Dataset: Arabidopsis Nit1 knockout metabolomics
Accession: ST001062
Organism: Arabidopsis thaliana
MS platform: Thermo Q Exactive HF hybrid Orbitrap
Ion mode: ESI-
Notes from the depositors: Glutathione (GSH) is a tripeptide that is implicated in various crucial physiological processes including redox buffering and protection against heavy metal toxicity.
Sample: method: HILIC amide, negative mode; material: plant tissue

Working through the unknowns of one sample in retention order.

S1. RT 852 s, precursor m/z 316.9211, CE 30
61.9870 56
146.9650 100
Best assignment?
Probably not a sample metabolite as such: salt cluster ion, N4O12Na3-.

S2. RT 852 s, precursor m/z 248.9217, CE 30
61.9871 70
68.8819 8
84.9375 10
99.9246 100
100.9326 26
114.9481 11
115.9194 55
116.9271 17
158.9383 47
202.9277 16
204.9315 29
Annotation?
Likely inorganic or metal-containing ion.

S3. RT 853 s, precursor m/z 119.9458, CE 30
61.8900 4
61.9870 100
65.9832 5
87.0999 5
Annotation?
Likely inorganic or metal-containing ion.
